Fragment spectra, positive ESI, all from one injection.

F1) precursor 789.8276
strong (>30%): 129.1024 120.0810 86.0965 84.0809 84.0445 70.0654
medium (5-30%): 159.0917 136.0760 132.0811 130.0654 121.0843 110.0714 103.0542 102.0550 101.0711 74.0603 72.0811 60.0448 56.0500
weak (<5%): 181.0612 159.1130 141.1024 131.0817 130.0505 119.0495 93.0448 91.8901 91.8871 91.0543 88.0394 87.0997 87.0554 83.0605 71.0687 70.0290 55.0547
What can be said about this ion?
Fragments with one fitting formula: 159.0917 C10H11N2+, 136.0760 C8H10NO+, 132.0811 C9H10N+, 130.0654 C9H8N+, 129.1024 C6H13N2O+, 120.0810 C8H10N+, 110.0714 C5H8N3+, 103.0542 C8H7+, 102.0550 C4H8NO2+, 101.0711 C4H9N2O+, 86.0965 C5H12N+, 84.0809 C5H10N+, 84.0445 C4H6NO+, 74.0603 C3H8NO+, 72.0811 C4H10N+, 70.0654 C4H8N+, 60.0448 C2H6NO+, 56.0500 C3H6N+. Commonly read as 159.0917 (tryptophan immonium), 136.0760 (tyrosine immonium), 120.0810 (phenylalanine immonium), though other structures fit. No formula scored well. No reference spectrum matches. Elutes at 4.3 min.

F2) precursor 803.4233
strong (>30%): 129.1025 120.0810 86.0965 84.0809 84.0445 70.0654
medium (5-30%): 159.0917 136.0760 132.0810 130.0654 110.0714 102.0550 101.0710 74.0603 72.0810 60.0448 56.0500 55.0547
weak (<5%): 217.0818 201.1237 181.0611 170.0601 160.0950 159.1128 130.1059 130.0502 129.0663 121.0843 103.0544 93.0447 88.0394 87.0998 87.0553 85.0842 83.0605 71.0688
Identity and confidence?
Fragments with one fitting formula: 159.0917 C10H11N2+, 136.0760 C8H10NO+, 132.0810 C9H10N+, 130.0654 C9H8N+, 129.1025 C6H13N2O+, 120.0810 C8H10N+, 110.0714 C5H8N3+, 102.0550 C4H8NO2+, 101.0710 C4H9N2O+, 86.0965 C5H12N+, 84.0809 C5H10N+, 84.0445 C4H6NO+, 74.0603 C3H8NO+, 72.0810 C4H10N+, 70.0654 C4H8N+, 60.0448 C2H6NO+, 56.0500 C3H6N+, 55.0547 C4H7+. Commonly read as 159.0917 (tryptophan immonium), 136.0760 (tyrosine immonium), 120.0810 (phenylalanine immonium), though other structures fit. No formula scored well. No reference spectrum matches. Elutes at 4.3 min.

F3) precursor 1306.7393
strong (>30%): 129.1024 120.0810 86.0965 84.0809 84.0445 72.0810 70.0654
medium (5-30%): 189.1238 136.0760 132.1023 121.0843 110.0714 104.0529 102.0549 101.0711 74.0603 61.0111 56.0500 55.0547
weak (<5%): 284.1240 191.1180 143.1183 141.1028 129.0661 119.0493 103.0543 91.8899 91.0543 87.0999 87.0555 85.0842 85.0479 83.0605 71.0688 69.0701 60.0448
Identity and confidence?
Fragments with one fitting formula: 136.0760 C8H10NO+, 132.1023 C6H14NO2+, 129.1024 C6H13N2O+, 120.0810 C8H10N+, 110.0714 C5H8N3+, 102.0549 C4H8NO2+, 101.0711 C4H9N2O+, 86.0965 C5H12N+, 84.0809 C5H10N+, 84.0445 C4H6NO+, 74.0603 C3H8NO+, 72.0810 C4H10N+, 70.0654 C4H8N+, 56.0500 C3H6N+, 55.0547 C4H7+. Commonly read as 136.0760 (tyrosine immonium), 120.0810 (phenylalanine immonium), 110.0714 (histidine immonium), though other structures fit. No formula scored well. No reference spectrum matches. Elutes at 4.1 min.

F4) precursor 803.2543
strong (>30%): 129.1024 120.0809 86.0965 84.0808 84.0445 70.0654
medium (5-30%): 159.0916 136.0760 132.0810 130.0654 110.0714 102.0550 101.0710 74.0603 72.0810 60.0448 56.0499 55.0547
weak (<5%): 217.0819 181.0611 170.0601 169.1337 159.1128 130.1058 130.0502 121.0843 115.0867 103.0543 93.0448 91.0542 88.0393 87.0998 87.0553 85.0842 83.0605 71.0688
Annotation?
Fragments with one fitting formula: 159.0916 C10H11N2+, 136.0760 C8H10NO+, 132.0810 C9H10N+, 130.0654 C9H8N+, 129.1024 C6H13N2O+, 120.0809 C8H10N+, 110.0714 C5H8N3+, 102.0550 C4H8NO2+, 101.0710 C4H9N2O+, 86.0965 C5H12N+, 84.0808 C5H10N+, 84.0445 C4H6NO+, 74.0603 C3H8NO+, 72.0810 C4H10N+, 70.0654 C4H8N+, 60.0448 C2H6NO+, 56.0499 C3H6N+, 55.0547 C4H7+. Commonly read as 159.0916 (tryptophan immonium), 120.0809 (phenylalanine immonium), 110.0714 (histidine immonium), though other structures fit. No formula scored well. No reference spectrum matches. Elutes at 4.3 min.

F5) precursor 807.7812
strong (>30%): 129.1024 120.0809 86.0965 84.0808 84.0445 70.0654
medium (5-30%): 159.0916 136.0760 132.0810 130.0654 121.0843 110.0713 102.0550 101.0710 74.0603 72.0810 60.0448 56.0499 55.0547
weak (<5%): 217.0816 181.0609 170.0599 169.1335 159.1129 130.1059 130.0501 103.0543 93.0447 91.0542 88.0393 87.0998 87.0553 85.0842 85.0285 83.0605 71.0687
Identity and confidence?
Fragments with one fitting formula: 159.0916 C10H11N2+, 136.0760 C8H10NO+, 132.0810 C9H10N+, 130.0654 C9H8N+, 129.1024 C6H13N2O+, 120.0809 C8H10N+, 110.0713 C5H8N3+, 102.0550 C4H8NO2+, 101.0710 C4H9N2O+, 86.0965 C5H12N+, 84.0808 C5H10N+, 84.0445 C4H6NO+, 74.0603 C3H8NO+, 72.0810 C4H10N+, 70.0654 C4H8N+, 60.0448 C2H6NO+, 56.0499 C3H6N+, 55.0547 C4H7+. Commonly read as 159.0916 (tryptophan immonium), 120.0809 (phenylalanine immonium), 110.0713 (histidine immonium), though other structures fit. No formula scored well. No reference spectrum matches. Elutes at 4.3 min.

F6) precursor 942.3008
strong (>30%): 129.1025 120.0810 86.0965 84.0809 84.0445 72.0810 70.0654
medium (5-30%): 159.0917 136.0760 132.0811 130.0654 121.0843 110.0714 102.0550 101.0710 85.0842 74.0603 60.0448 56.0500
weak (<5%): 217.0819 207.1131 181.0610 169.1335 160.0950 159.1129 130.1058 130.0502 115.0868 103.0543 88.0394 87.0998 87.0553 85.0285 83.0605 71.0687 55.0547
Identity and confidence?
Fragments with one fitting formula: 159.0917 C10H11N2+, 136.0760 C8H10NO+, 132.0811 C9H10N+, 130.0654 C9H8N+, 129.1025 C6H13N2O+, 120.0810 C8H10N+, 110.0714 C5H8N3+, 102.0550 C4H8NO2+, 101.0710 C4H9N2O+, 86.0965 C5H12N+, 84.0809 C5H10N+, 84.0445 C4H6NO+, 74.0603 C3H8NO+, 72.0810 C4H10N+, 70.0654 C4H8N+, 60.0448 C2H6NO+, 56.0500 C3H6N+. Commonly read as 159.0917 (tryptophan immonium), 136.0760 (tyrosine immonium), 120.0810 (phenylalanine immonium), though other structures fit. No formula scored well. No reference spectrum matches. Elutes at 4.2 min.

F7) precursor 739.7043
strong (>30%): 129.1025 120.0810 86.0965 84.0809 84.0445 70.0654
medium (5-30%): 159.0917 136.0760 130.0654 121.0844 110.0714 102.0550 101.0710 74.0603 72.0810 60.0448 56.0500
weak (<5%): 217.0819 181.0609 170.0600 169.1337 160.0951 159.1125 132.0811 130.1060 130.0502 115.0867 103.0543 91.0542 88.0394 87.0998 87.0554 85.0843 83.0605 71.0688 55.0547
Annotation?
Fragments with one fitting formula: 159.0917 C10H11N2+, 136.0760 C8H10NO+, 130.0654 C9H8N+, 129.1025 C6H13N2O+, 120.0810 C8H10N+, 110.0714 C5H8N3+, 102.0550 C4H8NO2+, 101.0710 C4H9N2O+, 86.0965 C5H12N+, 84.0809 C5H10N+, 84.0445 C4H6NO+, 74.0603 C3H8NO+, 72.0810 C4H10N+, 70.0654 C4H8N+, 60.0448 C2H6NO+, 56.0500 C3H6N+. Commonly read as 159.0917 (tryptophan immonium), 120.0810 (phenylalanine immonium), 110.0714 (histidine immonium), though other structures fit. No formula scored well. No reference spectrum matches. Elutes at 4.3 min.

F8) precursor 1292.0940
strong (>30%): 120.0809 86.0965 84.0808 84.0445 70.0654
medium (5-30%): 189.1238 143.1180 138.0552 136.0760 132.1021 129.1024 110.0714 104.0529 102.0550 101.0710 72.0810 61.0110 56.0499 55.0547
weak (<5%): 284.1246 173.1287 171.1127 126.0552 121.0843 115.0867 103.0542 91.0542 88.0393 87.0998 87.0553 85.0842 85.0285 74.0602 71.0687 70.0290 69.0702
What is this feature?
Fragments with one fitting formula: 143.1180 C7H15N2O+, 138.0552 C7H8NO2+, 136.0760 C8H10NO+, 132.1021 C6H14NO2+, 129.1024 C6H13N2O+, 120.0809 C8H10N+, 110.0714 C5H8N3+, 102.0550 C4H8NO2+, 101.0710 C4H9N2O+, 86.0965 C5H12N+, 84.0808 C5H10N+, 84.0445 C4H6NO+, 72.0810 C4H10N+, 70.0654 C4H8N+, 56.0499 C3H6N+, 55.0547 C4H7+. Commonly read as 136.0760 (tyrosine immonium), 120.0809 (phenylalanine immonium), 110.0714 (histidine immonium), though other structures fit. No formula scored well. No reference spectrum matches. Elutes at 4.0 min.

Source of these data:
Source: Homo sapiens
Acquired on: Q Exactive
Study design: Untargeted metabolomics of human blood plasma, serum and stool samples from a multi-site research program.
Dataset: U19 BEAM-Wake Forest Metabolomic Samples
